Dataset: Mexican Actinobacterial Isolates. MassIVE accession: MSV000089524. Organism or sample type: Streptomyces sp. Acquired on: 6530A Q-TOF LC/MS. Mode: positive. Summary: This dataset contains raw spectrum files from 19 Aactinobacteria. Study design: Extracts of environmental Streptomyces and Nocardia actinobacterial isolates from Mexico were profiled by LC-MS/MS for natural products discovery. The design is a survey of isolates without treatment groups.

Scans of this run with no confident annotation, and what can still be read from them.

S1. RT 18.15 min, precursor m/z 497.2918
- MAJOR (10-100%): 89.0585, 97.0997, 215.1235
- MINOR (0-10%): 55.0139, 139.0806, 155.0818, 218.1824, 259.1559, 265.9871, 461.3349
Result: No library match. Formula: undetermined. Fragments with one fitting formula: 97.0997 C7H13+, 89.0585 C4H9O2+. Possible markers: 89.0585 (polyethylene glycol unit).

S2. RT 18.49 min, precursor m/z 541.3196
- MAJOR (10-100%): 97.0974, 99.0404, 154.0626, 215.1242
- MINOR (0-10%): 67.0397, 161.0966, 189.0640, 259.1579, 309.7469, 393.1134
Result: Best ion formula, uncertain: C25H49O12+. A better scan would help confirm this. Much of the strong signal is not assigned to this ion.

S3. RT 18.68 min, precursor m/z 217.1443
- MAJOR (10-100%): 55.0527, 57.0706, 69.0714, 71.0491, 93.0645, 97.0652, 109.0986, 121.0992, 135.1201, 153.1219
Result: Likely formula C11H20O4 ([M+H]+, ion C11H21O4+).
Fragment ions: 55.0527: C4H7+ (loss of C7H14O4) | 57.0706: C4H9+ (loss of C7H12O4) | 69.0714: C5H9+ (loss of C6H12O4) | 71.0491: C4H7O+ (loss of C7H14O3) | 97.0652: C6H9O+ (loss of C5H12O3) | 121.0992: C9H13+ (loss of C2H8O4)
Ranked candidates for C11H20O4 [M+H]+: 0.43 Undecanedioic acid, O=C(O)CCCCCCCCCC(=O)O | 0.57 other

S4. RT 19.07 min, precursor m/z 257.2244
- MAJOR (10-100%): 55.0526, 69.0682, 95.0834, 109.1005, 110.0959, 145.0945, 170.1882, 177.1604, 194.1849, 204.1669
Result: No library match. Formula: undetermined. Fragments with one fitting formula: 69.0682 C5H9+, 55.0526 C4H7+.

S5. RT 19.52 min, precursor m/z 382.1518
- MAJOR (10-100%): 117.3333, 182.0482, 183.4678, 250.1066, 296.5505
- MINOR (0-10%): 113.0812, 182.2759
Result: Likely CSc1nc(NCC=C(C)C)c2ncn(C3OC(CO)C(O)C3O)c2n1 (C16H23N5O4S, [M+H]+).
Fragment ions: 113.0812: C4H9N4+
Ranked candidates for C16H23N5O4S [M+H]+: 0.71 CSc1nc(NCC=C(C)C)c2ncn(C3OC(CO)C(O)C3O)c2n1 | 0.29 other

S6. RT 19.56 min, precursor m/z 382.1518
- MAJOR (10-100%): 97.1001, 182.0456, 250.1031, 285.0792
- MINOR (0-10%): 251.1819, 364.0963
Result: Tentatively CSc1nc(NCC=C(C)C)c2ncn(C3OC(CO)C(O)C3O)c2n1 (C16H23N5O4S, [M+H]+). A better scan would help confirm this.
Fragment ions: 97.1001: C7H13+ | 250.1031: C12H16N3OS+ (loss of C4H8N2O3) | 285.0792: C14H13N4OS+ (loss of C2H11NO3)
Ranked candidates for C16H23N5O4S [M+H]+: 0.60 CSc1nc(NCC=C(C)C)c2ncn(C3OC(CO)C(O)C3O)c2n1 | 0.40 other

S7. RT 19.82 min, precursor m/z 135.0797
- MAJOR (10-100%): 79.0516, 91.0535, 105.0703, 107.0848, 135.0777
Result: Likely formula C9H10O ([M+H]+, ion C9H11O+). Class: Benzene and substituted derivatives.
Fragment ions: 91.0535: C7H7+ (loss of C2H4O) | 105.0703: C8H9+ (loss of CH2O) | 107.0848: C8H11+ (loss of CO)
Ranked candidates for C9H10O [M+H]+: 0.15 3,4-Dimethylbenzaldehyde, Cc1ccc(C=O)cc1C | 0.07 2,4-Dimethylbenzaldehyde, Cc1ccc(C=O)c(C)c1 | 0.04 3,5-Dimethylbenzaldehyde, Cc1cc(C)cc(C=O)c1 | 0.74 other

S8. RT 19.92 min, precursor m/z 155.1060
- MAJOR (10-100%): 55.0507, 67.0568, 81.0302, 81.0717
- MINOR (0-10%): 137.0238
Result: Best ion formula, uncertain: C9H15O2+. Much of the strong signal is not assigned to this ion.

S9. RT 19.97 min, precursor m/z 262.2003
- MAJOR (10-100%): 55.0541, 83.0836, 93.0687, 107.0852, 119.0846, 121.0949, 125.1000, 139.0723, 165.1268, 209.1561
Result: Best ion formula, uncertain: C13H28NO4+. This ion alone may not settle the call.
Fragment ions: 55.0541: C4H7+ | 83.0836: C6H11+ (loss of C7H17NO4) | 93.0687: C7H9+ (loss of C6H19NO4) | 107.0852: C8H11+ (loss of C5H17NO4) | 119.0846: C9H11+ (loss of C4H17NO4) | 165.1268: C11H17O+ (loss of C2H11NO3)

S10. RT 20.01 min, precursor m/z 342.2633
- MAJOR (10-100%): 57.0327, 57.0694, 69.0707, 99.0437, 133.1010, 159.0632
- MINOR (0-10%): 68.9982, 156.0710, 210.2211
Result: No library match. Formula: undetermined. Fragments with one fitting formula: 69.0707 C5H9+, 57.0694 C4H9+, 57.0327 C3H5O+.

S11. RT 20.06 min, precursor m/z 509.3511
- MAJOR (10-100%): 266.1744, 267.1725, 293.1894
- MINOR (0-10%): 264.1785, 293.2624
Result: Best ion formula, uncertain: C26H50N2NaO6+. This ion alone may not settle the call.

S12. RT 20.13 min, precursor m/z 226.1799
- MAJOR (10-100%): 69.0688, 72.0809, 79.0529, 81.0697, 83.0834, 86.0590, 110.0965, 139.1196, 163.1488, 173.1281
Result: Likely formula C13H23NO2 ([M+H]+, ion C13H24NO2+).
Fragment ions: 69.0688: C5H9+ (loss of C8H15NO2) | 72.0809: C4H10N+ (loss of C9H14O2) | 79.0529: C6H7+ (loss of C7H17NO2) | 81.0697: C6H9+ (loss of C7H15NO2) | 86.0590: C4H8NO+ (loss of C9H16O) | 110.0965: C7H12N+ (loss of C6H12O2) | 163.1488: C12H19+ (loss of CH5NO2)

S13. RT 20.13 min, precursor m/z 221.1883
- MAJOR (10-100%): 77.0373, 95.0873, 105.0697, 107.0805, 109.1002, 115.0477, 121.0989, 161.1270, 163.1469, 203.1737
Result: Best ion formula, uncertain: C15H25O+. Much of the strong signal is not assigned to this ion.

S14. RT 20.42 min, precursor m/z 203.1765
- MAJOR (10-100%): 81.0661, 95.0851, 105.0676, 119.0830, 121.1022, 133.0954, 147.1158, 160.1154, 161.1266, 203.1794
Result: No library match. Formula: undetermined.

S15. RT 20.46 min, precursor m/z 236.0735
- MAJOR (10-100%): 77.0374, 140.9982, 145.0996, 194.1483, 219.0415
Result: Best ion formula, uncertain: C12H14NO2S+. Class: Benzene and substituted derivatives.
Fragment ions: 77.0374: C6H5+ (loss of C6H9NO2S) | 145.0996: C11H13+ (loss of CHNO2S)

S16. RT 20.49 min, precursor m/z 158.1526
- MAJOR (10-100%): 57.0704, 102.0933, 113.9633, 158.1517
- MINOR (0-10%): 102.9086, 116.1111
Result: Best ion formula, uncertain: C9H20NO+. A better scan would help confirm this.

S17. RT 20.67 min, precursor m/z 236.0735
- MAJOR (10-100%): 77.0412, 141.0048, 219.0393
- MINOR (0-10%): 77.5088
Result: Best ion formula, uncertain: C12H14NO2S+.
Fragment ions: 77.0412: C3H9S+ (loss of C9H5NO2)

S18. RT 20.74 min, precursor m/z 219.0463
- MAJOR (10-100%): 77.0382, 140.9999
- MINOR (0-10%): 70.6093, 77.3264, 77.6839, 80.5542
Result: [M+H]+ of C12H10O2S: Diphenylsulfone, O=S(=O)(c1ccccc1)c1ccccc1. Class: Benzene and substituted derivatives.
Fragment ions: 77.0382: C6H5+ phenyl | 140.9999: C6H5O2S+ (*S(=O)(=O)c1ccccc1)
Ranked candidates for C12H10O2S [M+H]+: 0.92 Diphenylsulfone, O=S(=O)(c1ccccc1)c1ccccc1 | 0.08 other

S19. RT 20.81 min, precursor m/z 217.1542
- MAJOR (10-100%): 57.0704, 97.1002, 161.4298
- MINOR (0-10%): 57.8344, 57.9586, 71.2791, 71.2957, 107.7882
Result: Best ion formula, uncertain: C10H21N2O3+.
Fragment ions: 57.0704: C4H9+ (loss of C6H12N2O3) | 97.1002: C7H13+ (loss of C3H8N2O3)

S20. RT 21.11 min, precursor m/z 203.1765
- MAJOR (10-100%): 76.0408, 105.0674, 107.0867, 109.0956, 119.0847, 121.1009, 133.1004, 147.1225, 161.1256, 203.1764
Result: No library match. Tentative formulas, best first: C10H23N2O2+ (score 0.09, explains 49%). Fragments with one fitting formula: 76.0408 C2H6NO2+.

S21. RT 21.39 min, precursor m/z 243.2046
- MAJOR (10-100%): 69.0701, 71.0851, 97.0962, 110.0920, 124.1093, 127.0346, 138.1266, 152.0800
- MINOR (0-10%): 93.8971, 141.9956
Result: Best ion formula, uncertain: C13H27N2O2+. A better scan would help confirm this.
Fragment ions: 69.0701: C5H9+ (loss of C8H18N2O2) | 71.0851: C5H11+ (loss of C8H16N2O2) | 138.1266: C9H16N+ (loss of C4H11NO2)

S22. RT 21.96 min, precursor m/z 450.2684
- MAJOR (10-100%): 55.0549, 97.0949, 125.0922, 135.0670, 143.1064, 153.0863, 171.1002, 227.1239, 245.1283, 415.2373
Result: Best ion formula, uncertain: C21H40NO9+. A better scan would help confirm this. Much of the strong signal is not assigned to this ion.

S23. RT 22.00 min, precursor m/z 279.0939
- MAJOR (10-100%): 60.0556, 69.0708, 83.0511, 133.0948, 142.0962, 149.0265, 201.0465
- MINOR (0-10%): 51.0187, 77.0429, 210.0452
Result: Tentatively Triphenylphosphine oxide, O=P(c1ccccc1)(c1ccccc1)c1ccccc1 (C18H15OP, [M+H]+). Class: Benzene and substituted derivatives.
Fragment ions: 201.0465: C12H10OP+ (loss of C6H6)
Ranked candidates for C18H15OP [M+H]+: 0.69 Triphenylphosphine oxide, O=P(c1ccccc1)(c1ccccc1)c1ccccc1 | 0.31 other

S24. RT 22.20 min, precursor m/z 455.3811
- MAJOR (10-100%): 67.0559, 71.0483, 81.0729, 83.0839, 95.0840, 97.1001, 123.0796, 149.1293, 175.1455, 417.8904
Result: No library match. Formula: undetermined. Fragments with one fitting formula: 97.1001 C7H13+, 83.0839 C6H11+, 67.0559 C5H7+.

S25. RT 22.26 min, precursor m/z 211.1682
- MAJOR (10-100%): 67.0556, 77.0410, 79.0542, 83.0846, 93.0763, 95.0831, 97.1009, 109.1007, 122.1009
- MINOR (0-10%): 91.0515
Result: Likely formula C13H22O2 ([M+H]+, ion C13H23O2+).
Fragment ions: 67.0556: C5H7+ (loss of C8H16O2) | 79.0542: C6H7+ (loss of C7H16O2) | 83.0846: C6H11+ (loss of C7H12O2) | 97.1009: C7H13+ (loss of C6H10O2) | 109.1007: C8H13+ (loss of C5H10O2)
Ranked candidates for C13H22O2 [M+H]+: 0.38 Bornyl propanoate, CCC(=O)OC1CC2CCC1(C)C2(C)C | 0.06 Harzianumol E, C=CC=CCCC(O)C(O)CCC=CC | 0.04 Terpinen 4-propionate, CCC(=O)OC1(C(C)C)CC=C(C)CC1 | 0.52 other

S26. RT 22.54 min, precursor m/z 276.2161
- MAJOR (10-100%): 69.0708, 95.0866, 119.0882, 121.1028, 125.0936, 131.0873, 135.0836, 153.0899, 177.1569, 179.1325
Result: Best ion formula, uncertain: C14H30NO4+. This ion alone may not settle the call. Much of the strong signal is not assigned to this ion.

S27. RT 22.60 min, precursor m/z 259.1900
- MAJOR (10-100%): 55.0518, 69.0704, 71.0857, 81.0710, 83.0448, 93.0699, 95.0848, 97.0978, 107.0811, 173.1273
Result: Likely formula C14H26O4 ([M+H]+, ion C14H27O4+). Much of the strong signal is not assigned to this ion.

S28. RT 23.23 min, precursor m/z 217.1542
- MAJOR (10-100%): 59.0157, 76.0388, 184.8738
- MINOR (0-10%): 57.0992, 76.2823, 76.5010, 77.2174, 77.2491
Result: Likely formula C10H20N2O3 ([M+H]+, ion C10H21N2O3+). Class: Carboxylic acids and derivatives.
Fragment ions: 76.0388: C2H6NO2+ (loss of C8H15NO)

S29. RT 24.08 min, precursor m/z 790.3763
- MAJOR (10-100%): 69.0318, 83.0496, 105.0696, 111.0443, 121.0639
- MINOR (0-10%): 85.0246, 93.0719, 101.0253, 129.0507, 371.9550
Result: Best ion formula, uncertain: C44H56NO12+. This ion alone may not settle the call.
Fragment ions: 69.0318: C4H5O+ | 83.0496: C5H7O+ | 105.0696: C8H9+ | 111.0443: C6H7O2+ | 121.0639: C8H9O+

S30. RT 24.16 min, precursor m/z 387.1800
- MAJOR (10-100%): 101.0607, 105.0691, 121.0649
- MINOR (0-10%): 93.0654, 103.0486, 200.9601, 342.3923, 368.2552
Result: Tentatively Cc1ccc(C2OC3COC(c4ccc(C)cc4)OC3C(C(O)CO)O2)cc1 (C22H26O6, [M+H]+).
Fragment ions: 101.0607: C5H9O2+ | 105.0691: C8H9+ | 121.0649: C8H9O+
Ranked candidates for C22H26O6 [M+H]+: 0.63 Cc1ccc(C2OC3COC(c4ccc(C)cc4)OC3C(C(O)CO)O2)cc1 | 0.03 Cc1ccccc1C1OC2COC(c3ccccc3C)OC2C(C(O)CO)O1 | 0.34 other

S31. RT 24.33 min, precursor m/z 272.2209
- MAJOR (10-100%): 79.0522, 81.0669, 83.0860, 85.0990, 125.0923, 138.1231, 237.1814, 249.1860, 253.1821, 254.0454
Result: Best ion formula, uncertain: C15H30NO3+. A better scan would help confirm this. Much of the strong signal is not assigned to this ion.

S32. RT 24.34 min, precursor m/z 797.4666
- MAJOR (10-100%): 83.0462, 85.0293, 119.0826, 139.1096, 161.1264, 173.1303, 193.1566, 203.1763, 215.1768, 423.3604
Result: Best ion formula, uncertain: C42H69O14+.
Fragment ions: 85.0293: C4H5O2+ | 139.1096: C9H15O+ | 173.1303: C13H17+ | 193.1566: C13H21O+ | 215.1768: C16H23+ | 423.3604: C30H47O+
Ranked candidates for C42H68O14 [M+H]+: 0.14 Soyasaponin III, CC1(C)CC(O)C2(C)CCC3(C)C(=CCC4C5(C)CCC(OC6OC(C(=O)O)C(O)C(O)C6OC6OC(CO)C(O)C(O)C6O)C(C)(CO)C5CCC43C)C2C1 | 0.86 other

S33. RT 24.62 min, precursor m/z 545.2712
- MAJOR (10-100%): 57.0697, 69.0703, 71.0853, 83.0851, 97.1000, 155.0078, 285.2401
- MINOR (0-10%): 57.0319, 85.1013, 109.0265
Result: Tentatively the lipid LPI 14:0 (C23H45O12P, [M+H]+).
Fragment ions: 57.0319: C3H5O+ | 57.0697: C4H9+ | 69.0703: C5H9+ | 71.0853: C5H11+ | 83.0851: C6H11+ | 85.1013: C6H13+ | 97.1000: C7H13+ | 109.0265: C6H5O2+ | 285.2401: C17H33O3+

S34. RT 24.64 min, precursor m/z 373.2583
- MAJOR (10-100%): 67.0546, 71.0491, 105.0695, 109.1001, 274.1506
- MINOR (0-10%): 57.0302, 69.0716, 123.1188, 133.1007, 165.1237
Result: Best ion formula, uncertain: C20H37O6+.
Fragment ions: 67.0546: C5H7+ | 69.0716: C5H9+ | 71.0491: C4H7O+ | 105.0695: C8H9+ | 109.1001: C8H13+ | 133.1007: C10H13+
Ranked candidates for C20H36O6 [M+H]+: 0.12 4,7-di(butanoyloxy)octyl butanoate, CCCC(=O)OCCCC(CCC(C)OC(=O)CCC)OC(=O)CCC | 0.88 other
